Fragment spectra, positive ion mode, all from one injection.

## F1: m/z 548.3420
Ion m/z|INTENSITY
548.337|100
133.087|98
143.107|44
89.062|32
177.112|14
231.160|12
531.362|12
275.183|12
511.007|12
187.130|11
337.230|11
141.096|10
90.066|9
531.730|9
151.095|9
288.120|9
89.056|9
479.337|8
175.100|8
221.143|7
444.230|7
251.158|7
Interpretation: Ion formula probably C27H50NO10+. Retention 5.0 min.
Assigned peaks: 133.087 C6H13O3+; 143.107 C8H15O2+; 151.095 C6H15O4+; 177.112 C8H17O4+; 231.160 C12H23O4+; 275.183 C14H27O5+; 548.337 C27H50NO10+ (precursor)

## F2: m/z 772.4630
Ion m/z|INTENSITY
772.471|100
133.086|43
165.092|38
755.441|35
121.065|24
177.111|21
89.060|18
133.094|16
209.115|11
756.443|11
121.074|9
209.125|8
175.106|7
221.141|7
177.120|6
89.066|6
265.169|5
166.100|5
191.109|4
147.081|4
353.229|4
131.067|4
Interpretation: Composition C36H70NO16+; not identified further. Class: Phenol ethers. This scan alone may not settle the call. Retention 6.8 min.
Assigned peaks: 89.060 C4H9O2+; 121.065 C8H9O+; 133.086 C6H13O3+; 147.081 C10H11O+; 165.092 C10H13O2+; 177.111 C8H17O4+; 755.441 C36H67O16+ (NH3 lost); 772.471 C36H70NO16+ (precursor)

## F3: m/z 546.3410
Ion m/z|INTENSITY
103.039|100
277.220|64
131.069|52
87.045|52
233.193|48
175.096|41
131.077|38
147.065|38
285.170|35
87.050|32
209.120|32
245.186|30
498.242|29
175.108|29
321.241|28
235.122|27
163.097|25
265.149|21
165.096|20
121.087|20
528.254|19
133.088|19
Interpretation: Ion formula probably C31H48NO7+. This scan alone may not settle the call. Retention 9.6 min.
Assigned peaks: 87.045 C4H7O2+; 103.039 C4H7O3+; 121.087 C5H13O3+; 131.069 C6H11O3+; 147.065 C6H11O4+; 163.097 C7H15O4+; 175.096 C8H15O4+; 285.170 C15H25O5+; 321.241 C20H33O3+

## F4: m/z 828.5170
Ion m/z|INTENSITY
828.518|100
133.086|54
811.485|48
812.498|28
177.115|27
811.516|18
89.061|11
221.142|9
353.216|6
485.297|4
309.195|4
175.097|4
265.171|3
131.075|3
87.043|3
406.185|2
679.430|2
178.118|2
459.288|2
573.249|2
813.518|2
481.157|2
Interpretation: Ion formula probably C36H78NO19+. Class: Organooxygen compounds. This scan alone may not settle the call. Retention 5.1 min.
Assigned peaks: 87.043 C4H7O2+; 89.061 C4H9O2+; 133.086 C6H13O3+; 175.097 C8H15O4+; 353.216 C16H33O8+; 406.185 C21H28NO7+; 679.430 C34H63O13+; 811.485 C36H75O19+ (NH3 lost); 828.518 C36H78NO19+ (precursor)

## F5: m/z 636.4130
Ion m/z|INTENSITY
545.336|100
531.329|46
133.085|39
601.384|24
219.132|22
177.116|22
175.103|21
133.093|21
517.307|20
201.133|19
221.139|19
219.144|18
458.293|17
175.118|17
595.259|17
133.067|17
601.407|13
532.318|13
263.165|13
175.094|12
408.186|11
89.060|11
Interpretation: Ion formula probably C28H62NO14+. This spectrum alone may not be enough to confirm it. Retention 7.9 min.
Assigned peaks: 89.060 C4H9O2+; 133.085 C6H13O3+; 221.139 C10H21O5+; 263.165 C16H23O3+; 458.293 C20H44NO10+; 601.384 C28H57O13+ (H2O + NH3 lost)

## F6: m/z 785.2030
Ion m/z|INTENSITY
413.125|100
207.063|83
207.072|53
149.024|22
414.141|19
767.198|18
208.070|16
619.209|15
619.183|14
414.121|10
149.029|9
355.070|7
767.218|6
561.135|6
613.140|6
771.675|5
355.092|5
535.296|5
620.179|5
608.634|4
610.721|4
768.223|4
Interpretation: Ion formula probably C41H37O16+. This ion alone may not settle the call. Retention 9.2 min.
Assigned peaks: 149.024 C8H5O3+; 355.070 C8H19O15+; 561.135 C30H25O11+; 619.183 C33H31O12+; 767.198 C41H35O15+ (H2O lost)

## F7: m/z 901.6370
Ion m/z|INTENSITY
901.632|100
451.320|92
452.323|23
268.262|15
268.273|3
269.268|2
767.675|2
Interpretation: Ion formula probably C44H93N4O10S2+. Retention 8.1 min.

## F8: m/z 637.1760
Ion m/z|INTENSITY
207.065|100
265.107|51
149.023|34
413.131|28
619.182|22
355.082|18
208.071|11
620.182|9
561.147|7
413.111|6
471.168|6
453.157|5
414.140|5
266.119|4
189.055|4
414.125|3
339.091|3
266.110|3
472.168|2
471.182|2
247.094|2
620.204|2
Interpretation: Ion formula probably C29H33O16+. Retention 8.4 min.
Assigned peaks: 149.023 C8H5O3+; 207.065 C11H11O4+; 265.107 C14H17O5+; 355.082 C19H15O7+; 413.131 C15H25O13+; 561.147 C23H29O16+ (C6H4 lost)

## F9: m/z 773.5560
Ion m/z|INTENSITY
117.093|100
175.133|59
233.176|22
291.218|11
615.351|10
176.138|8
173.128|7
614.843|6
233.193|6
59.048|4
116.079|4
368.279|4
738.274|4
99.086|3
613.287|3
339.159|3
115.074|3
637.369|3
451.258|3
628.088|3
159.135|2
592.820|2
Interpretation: Ion formula probably C39H81O14+. This ion alone may not settle the call. Retention 10.0 min.

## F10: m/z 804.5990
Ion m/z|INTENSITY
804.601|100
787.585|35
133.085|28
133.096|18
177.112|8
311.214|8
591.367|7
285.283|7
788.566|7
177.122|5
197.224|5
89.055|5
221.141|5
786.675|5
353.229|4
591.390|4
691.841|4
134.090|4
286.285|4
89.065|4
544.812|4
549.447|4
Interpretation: Likely formula C40H82O14 ([M+NH4]+, ion C40H86NO14+). Class: Organooxygen compounds. This scan alone may not settle the call. Retention 11.5 min.
Structure candidates for C40H82O14 [M+NH4]+, most likely first: CCCCCCCCCCCCCCOCCOCCOCCOCCOCCOCCOCCOCCOCCOCCOCCOCCOCCO (0.33); none of these (0.67)
Assigned peaks: 133.085 C6H13O3+; 177.112 C8H17O4+; 787.585 C40H83O14+ (NH3 lost); 788.566 C39H82NO14+ (CH4 lost); 804.601 C40H86NO14+ (precursor)

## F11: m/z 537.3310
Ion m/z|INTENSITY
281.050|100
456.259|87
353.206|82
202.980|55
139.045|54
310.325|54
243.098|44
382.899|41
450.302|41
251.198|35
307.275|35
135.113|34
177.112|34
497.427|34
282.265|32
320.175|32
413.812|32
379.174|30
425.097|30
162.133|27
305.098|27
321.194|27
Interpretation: Reads as siloxane background ion. This scan alone may not settle the call. Retention 13.1 min.

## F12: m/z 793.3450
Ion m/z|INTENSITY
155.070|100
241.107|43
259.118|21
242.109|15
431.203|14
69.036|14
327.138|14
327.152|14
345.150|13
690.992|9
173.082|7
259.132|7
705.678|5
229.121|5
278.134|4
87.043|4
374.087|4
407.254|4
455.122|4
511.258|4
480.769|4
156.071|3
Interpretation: Tentatively CC(O)CC(=O)OC(C)CC(=O)OC(C)CC(=O)OC(C)CC(=O)OC(C)CC(=O)OC(C)CC(=O)OC(C)CC(=O)OC(C)CC(=O)OC(C)CC(=O)O (C36H56O19, [M+H]+). This scan alone may not settle the call. Retention 8.1 min.
Structure candidates for C36H56O19 [M+H]+, most likely first: CC(O)CC(=O)OC(C)CC(=O)OC(C)CC(=O)OC(C)CC(=O)OC(C)CC(=O)OC(C)CC(=O)OC(C)CC(=O)OC(C)CC(=O)OC(C)CC(=O)O (0.55); none of these (0.45)
Assigned peaks: 87.043 C4H7O2+; 155.070 C8H11O3+; 173.082 C8H13O4+; 229.121 C15H17O2+; 241.107 C12H17O5+; 259.118 C12H19O6+; 259.132 C16H19O3+; 327.138 C23H19O2+; 345.150 C23H21O3+; 511.258 C26H39O10+

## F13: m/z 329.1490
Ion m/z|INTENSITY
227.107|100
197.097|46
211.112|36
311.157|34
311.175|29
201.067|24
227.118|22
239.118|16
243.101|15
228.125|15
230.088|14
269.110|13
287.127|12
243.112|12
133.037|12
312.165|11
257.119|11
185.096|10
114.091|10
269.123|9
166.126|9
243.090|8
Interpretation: Ion formula probably C18H21N2O4+. Retention 5.4 min.
Assigned peaks: 114.091 C6H12NO+; 185.096 C13H13O+; 197.097 C14H13O+; 201.067 C11H9N2O2+; 211.112 C15H15O+; 227.107 C15H15O2+; 227.118 C14H15N2O+; 239.118 C15H15N2O+ (C3H6O3 lost); 243.101 C15H15O3+ (C3H6N2O lost); 243.112 C14H15N2O2+ (C4H6O2 lost); 257.119 C16H17O3+ (C2H4N2O lost); 287.127 C17H19O4+ (CH2N2 lost)

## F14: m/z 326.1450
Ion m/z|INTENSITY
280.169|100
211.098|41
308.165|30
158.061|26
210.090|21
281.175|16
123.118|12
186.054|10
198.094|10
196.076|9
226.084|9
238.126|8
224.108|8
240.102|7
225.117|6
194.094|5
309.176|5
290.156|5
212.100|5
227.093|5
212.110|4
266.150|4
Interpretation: Reads as calcium adduct ion (CaC16H25NO2Na+). Retention 7.1 min.

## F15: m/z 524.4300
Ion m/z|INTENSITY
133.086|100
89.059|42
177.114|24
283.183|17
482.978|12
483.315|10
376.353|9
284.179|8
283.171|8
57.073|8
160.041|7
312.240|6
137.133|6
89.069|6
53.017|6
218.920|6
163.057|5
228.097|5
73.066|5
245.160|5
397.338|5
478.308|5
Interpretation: Ion formula probably C31H58NO5+. Retention 12.4 min.
Structure candidates for C31H54O5 [M+NH4]+, most likely first: 2-[2-(2-hydroxyethoxy)ethoxy]ethyl pentacosa-10,12-diynoate, CCCCCCCCCCCCC#CC#CCCCCCCCCC(=O)OCCOCCOCCO (0.13); none of these (0.87)
Assigned peaks: 73.066 C4H9O+; 137.133 C10H17+; 283.171 C19H23O2+

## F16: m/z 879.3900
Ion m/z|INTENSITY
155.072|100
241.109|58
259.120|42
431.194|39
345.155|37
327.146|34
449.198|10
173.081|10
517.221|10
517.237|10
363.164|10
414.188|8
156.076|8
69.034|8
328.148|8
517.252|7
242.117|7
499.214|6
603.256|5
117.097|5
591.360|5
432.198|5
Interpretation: Composition C40H63O21+; not identified further. Class: Carboxylic acids and derivatives. Retention 8.5 min.
Assigned peaks: 69.034 C4H5O+; 173.081 C8H13O4+; 241.109 C12H17O5+; 259.120 C12H19O6+; 327.146 C16H23O7+; 345.155 C16H25O8+; 363.164 C16H27O9+; 431.194 C20H31O10+; 499.214 C24H35O11+; 517.252 C21H41O14+; 591.360 C26H55O14+

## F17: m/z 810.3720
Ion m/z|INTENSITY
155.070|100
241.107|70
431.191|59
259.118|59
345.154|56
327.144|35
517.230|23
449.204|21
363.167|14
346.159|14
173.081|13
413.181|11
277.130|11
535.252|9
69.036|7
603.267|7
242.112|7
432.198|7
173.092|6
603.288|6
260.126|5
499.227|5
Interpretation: Tentatively CC(O)CC(=O)OC(C)CC(=O)OC(C)CC(=O)OC(C)CC(=O)OC(C)CC(=O)OC(C)CC(=O)OC(C)CC(=O)OC(C)CC(=O)OC(C)CC(=O)O (C36H56O19, [M+NH4]+). Class: Carboxylic acids and derivatives. Retention 8.1 min.
Structure candidates for C36H56O19 [M+NH4]+, most likely first: CC(O)CC(=O)OC(C)CC(=O)OC(C)CC(=O)OC(C)CC(=O)OC(C)CC(=O)OC(C)CC(=O)OC(C)CC(=O)OC(C)CC(=O)OC(C)CC(=O)O (0.59); none of these (0.41)
Assigned peaks: 155.070 C8H11O3+; 173.081 C8H13O4+; 241.107 C12H17O5+; 259.118 C12H19O6+; 327.144 C16H23O7+; 345.154 C16H25O8+; 413.181 C20H29O9+; 431.191 C20H31O10+; 449.204 C20H33O11+; 517.230 C24H37O12+; 603.267 C28H43O14+; 603.288 C25H47O16+

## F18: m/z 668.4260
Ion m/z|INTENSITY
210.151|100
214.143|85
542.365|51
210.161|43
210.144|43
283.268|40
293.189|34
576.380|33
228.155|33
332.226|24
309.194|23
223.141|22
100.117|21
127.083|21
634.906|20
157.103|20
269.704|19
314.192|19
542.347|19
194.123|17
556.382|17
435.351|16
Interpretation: Ion formula probably C32H62NO13+. This spectrum alone may not be enough to confirm it. Retention 11.8 min.
Assigned peaks: 157.103 C12H13+; 210.151 C12H20NO2+; 214.143 C11H20NO3+; 293.189 C21H25O+; 314.192 C23H24N+; 542.365 C29H52NO8+; 556.382 C30H54NO8+

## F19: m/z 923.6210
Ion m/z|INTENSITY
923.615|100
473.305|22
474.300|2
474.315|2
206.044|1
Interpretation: Ion formula probably C44H92N4NaO10S2+. This ion alone may not settle the call. Retention 8.1 min.

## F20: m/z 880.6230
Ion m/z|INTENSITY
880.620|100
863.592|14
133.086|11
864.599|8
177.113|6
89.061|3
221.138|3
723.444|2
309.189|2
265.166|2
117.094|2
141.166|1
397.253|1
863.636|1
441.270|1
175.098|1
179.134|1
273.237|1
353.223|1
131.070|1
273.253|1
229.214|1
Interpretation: Tentatively CCCCCCCCCCOCCOCCOCCOCCOCCOCCOCCOCCOCCOCCOCCOCCOCCOCCOCCOCCO or a related isomer (C42H86O17, [M+NH4]+). Class: Organooxygen compounds. Retention 9.7 min.
Structure candidates for C42H86O17 [M+NH4]+, most likely first: CCCCCCCCCCOCCOCCOCCOCCOCCOCCOCCOCCOCCOCCOCCOCCOCCOCCOCCOCCO (0.35); none of these (0.65)
Assigned peaks: 89.061 C4H9O2+; 131.070 C6H11O3+; 133.086 C6H13O3+; 175.098 C8H15O4+; 177.113 C8H17O4+; 221.138 C10H21O5+; 265.166 C12H25O6+; 309.189 C14H29O7+; 353.223 C27H29+; 397.253 C29H33O+; 441.270 C20H41O10+; 723.444 C32H67O17+; 863.592 C42H87O17+ (NH3 lost); 880.620 C42H90NO17+ (precursor)

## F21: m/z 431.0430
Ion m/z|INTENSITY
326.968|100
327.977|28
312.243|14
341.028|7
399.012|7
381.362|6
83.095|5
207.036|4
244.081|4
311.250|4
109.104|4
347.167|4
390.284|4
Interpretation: Reads as inorganic or metal-containing ion. Retention 14.6 min.

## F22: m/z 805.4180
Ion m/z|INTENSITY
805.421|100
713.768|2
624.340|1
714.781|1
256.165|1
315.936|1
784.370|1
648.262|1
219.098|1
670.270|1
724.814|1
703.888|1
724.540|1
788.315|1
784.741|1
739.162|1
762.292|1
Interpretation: Ion formula probably C34H70KO18+. This ion alone may not settle the call. Retention 5.0 min.

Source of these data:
Source given for the study: cover crops
Preparation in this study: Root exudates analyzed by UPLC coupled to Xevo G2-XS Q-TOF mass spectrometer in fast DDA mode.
Material: root exudate
Project: CoverCrop RootExudates LCMS/MS DDA
